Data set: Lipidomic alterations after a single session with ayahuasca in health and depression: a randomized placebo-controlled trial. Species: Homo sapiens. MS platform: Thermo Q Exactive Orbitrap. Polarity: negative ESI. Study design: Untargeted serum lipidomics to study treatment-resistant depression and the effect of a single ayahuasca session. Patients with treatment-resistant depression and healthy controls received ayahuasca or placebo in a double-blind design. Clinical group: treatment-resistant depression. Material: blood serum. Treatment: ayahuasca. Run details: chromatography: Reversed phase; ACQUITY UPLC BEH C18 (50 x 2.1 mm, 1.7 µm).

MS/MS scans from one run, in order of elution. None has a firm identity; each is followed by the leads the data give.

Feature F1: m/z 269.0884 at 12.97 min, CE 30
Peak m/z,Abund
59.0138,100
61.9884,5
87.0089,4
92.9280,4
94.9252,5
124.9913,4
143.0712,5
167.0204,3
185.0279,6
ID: Formula candidates: C9H17O9-, score 0.64; C10H21O4S2-, score 0.36. Assuming C9H17O9-: assigned ions: 143.0712 C7H11O3-, 59.0138 C2H3O2-. The spectrum may be mixed.

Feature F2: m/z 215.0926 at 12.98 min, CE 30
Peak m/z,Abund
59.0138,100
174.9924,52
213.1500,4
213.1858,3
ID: Best ion formula, uncertain: C10H15O5-. Estimated probability 0.76. The spectrum may be mixed.
Annotated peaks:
59.0138 C2H3O2- (loss of C8H12O3)

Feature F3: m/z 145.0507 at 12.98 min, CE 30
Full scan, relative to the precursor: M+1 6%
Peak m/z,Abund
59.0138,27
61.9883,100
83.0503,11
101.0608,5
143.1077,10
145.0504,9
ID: Composition C6H9O4-; not identified further. Much of the strong signal is not assigned to this ion.

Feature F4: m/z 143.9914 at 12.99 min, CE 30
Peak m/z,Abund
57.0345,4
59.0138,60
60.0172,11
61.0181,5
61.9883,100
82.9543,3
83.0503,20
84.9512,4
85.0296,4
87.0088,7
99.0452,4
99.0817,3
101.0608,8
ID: Reads as salt cluster ion (C2H3NO5Na-). Estimated probability 0.97.

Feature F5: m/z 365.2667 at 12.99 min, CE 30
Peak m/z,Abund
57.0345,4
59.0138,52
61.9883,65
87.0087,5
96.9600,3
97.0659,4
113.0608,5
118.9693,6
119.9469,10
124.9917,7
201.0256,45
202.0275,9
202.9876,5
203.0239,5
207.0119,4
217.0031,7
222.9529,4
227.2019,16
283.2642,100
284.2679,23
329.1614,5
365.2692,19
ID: Small ions: 113.0608 C6H9O2-, 59.0138 C2H3O2-. The spectrum may be mixed.

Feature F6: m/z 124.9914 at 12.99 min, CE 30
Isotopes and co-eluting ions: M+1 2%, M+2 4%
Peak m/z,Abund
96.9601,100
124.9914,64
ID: Likely Ethyl sulfate, CCOS(=O)(=O)O (C2H6O4S, [M-H]-). Class: Organic sulfuric acids and derivatives. Estimated probability 0.87.
Candidates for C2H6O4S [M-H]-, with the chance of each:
Ethyl sulfate, CCOS(=O)(=O)O: 0.87
none of these: 0.13
Annotated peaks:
96.9601 HO4S- hydrogen sulfate
124.9914 C2H5O4S- precursor

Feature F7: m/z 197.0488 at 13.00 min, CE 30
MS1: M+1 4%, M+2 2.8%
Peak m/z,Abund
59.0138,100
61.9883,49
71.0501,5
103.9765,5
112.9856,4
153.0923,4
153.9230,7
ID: Small ions: 71.0501 C4H7O-, 59.0138 C2H3O2-.

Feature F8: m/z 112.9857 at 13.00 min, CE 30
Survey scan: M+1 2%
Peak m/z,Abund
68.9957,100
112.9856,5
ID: Tentatively Trifluoroacetic acid, O=C(O)C(F)(F)F (C2HF3O2, [M-H]-). Estimated probability 0.60.
Candidates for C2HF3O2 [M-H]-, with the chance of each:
Trifluoroacetic acid, O=C(O)C(F)(F)F: 0.60
2,2-difluoro-2-hydroxyacetyl fluoride, O=C(F)C(O)(F)F: 0.06
difluoromethyl carbonofluoridate, O=C(F)OC(F)F: 0.05
none of these: 0.29
Annotated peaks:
68.9957 CF3- (loss of CO2)
112.9856 C2F3O2- precursor
